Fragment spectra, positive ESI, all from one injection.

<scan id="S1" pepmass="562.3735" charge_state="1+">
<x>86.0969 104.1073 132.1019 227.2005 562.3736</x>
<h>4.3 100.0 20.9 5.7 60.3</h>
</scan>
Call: [M+H]+ of C32H51NO7; a weak lead is LDGCC 22:6, CCC=CCC=CCC=CCC=CCC=CCC=CCCC(=O)OCC(O)COC(OCC[N+](C)(C)C)C(=O)[O-] or something close to it. Class: Glycerolipids. RT = 10.3 min.
Peaks:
562.3736 C32H52NO7+ (precursor)
227.2005 C14H27O2+
132.1019 C6H14NO2+
104.1073 C5H14NO+
86.0969 C5H12N+
Candidates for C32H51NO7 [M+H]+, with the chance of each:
LDGCC 22:6, CCC=CCC=CCC=CCC=CCC=CCC=CCCC(=O)OCC(O)COC(OCC[N+](C)(C)C)C(=O)[O-]: 0.66
CCC=CCC=CCC=CCC=CCC=CCC=CCCC(=O)OC(CO)COC(OCC[N+](C)(C)C)C(=O)[O-] (in silico): 0.03
other: 0.31

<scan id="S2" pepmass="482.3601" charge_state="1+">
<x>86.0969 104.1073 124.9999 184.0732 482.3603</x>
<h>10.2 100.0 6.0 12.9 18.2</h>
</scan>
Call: Likely the lipid LPC O-16:0 (C24H52NO6P, [M+H]+). RT = 10.4 min.
Peaks:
482.3603 C24H53NO6P+ (precursor)
184.0732 C5H15NO4P+
124.9999 C2H6O4P+
104.1073 C5H14NO+
86.0969 C5H12N+

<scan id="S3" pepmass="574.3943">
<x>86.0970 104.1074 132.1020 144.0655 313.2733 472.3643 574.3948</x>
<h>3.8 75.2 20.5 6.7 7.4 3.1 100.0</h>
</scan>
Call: Tentative composition C30H56NO9+. A better scan would help confirm this. RT = 10.6 min.
Peaks:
574.3948 C30H56NO9+ (precursor)
472.3643 C26H50NO6+

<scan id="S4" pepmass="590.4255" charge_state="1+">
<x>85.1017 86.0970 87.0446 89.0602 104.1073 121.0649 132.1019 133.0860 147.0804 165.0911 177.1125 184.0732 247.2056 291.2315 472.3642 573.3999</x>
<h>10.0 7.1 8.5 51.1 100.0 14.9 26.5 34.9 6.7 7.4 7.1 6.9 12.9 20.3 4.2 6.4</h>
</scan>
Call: Tentative composition C31H60NO9+. RT = 10.6 min.
Peaks:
573.3999 C31H57O9+
472.3642 C26H50NO6+
247.2056 C17H27O+
165.0911 C10H13O2+
147.0804 C10H11O+
121.0649 C8H9O+
87.0446 C4H7O2+
85.1017 C6H13+

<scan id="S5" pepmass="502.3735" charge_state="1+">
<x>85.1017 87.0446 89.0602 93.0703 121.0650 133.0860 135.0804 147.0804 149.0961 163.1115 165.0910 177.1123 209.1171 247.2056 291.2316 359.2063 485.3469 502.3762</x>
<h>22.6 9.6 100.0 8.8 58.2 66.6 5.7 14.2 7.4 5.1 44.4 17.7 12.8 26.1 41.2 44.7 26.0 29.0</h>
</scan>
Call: [M+NH4]+ of C27H48O7; a weak lead is CCCCCCCCCc1ccc(OCCOCCOCCOCCOCCOCCO)cc1 or something close to it. RT = 10.6 min.
Peaks:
502.3762 C27H52NO7+ (precursor)
485.3469 C27H49O7+
359.2063 C18H31O7+
247.2056 C17H27O+
209.1171 C12H17O3+
165.0910 C10H13O2+
163.1115 C11H15O+
149.0961 C10H13O+
147.0804 C10H11O+
135.0804 C9H11O+
121.0650 C8H9O+
93.0703 C7H9+
87.0446 C4H7O2+
85.1017 C6H13+
Candidates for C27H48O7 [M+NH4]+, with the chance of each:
CCCCCCC(C)(C)c1ccc(OCCOCCOCCOCCOCCOCCO)cc1: 0.21
CCCCCCCCCc1ccc(OCCOCCOCCOCCOCCOCCO)cc1: 0.14
other: 0.65

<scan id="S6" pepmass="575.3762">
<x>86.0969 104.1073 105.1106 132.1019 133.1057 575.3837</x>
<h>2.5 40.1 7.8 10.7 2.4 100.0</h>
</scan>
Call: By mass alone: 132.1019 C6H14NO2+, 104.1073 C5H14NO+, 86.0969 C5H12N+. Often a marker: 104.1073 (choline); isomers are possible. No formula scored well. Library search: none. RT = 10.6 min

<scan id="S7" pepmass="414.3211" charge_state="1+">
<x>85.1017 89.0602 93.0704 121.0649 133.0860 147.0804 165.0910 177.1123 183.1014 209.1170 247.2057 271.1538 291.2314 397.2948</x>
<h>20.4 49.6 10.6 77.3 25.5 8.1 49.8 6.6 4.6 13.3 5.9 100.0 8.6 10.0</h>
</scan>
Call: Ion C23H44NO5+, likely [M+NH4]+ of C23H40O5; structure open. RT = 10.6 min.
Peaks:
397.2948 C23H41O5+
271.1538 C14H23O5+
209.1170 C12H17O3+
183.1014 C10H15O3+
165.0910 C10H13O2+
147.0804 C10H11O+
121.0649 C8H9O+
93.0704 C7H9+
85.1017 C6H13+
Candidates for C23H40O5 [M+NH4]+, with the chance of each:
CCCCCCC(C)(C)c1ccc(OCCOCCOCCOCCO)cc1: 0.30
other: 0.70

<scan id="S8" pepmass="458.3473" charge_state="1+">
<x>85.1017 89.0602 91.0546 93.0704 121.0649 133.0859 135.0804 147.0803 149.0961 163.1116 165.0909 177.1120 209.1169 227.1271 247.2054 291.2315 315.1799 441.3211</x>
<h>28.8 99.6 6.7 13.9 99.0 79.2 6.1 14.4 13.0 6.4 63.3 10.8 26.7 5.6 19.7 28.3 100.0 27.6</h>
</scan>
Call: Ion formula C25H48NO6+; adduct and structure open. RT = 10.7 min.
Peaks:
441.3211 C25H45O6+
247.2054 C17H27O+
209.1169 C12H17O3+
165.0909 C10H13O2+
163.1116 C11H15O+
149.0961 C10H13O+
147.0803 C10H11O+
135.0804 C9H11O+
121.0649 C8H9O+
93.0704 C7H9+
91.0546 C7H7+
85.1017 C6H13+

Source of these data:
Source given for the study: environmental samples
Mass spectrometer: Q Exactive
Preparation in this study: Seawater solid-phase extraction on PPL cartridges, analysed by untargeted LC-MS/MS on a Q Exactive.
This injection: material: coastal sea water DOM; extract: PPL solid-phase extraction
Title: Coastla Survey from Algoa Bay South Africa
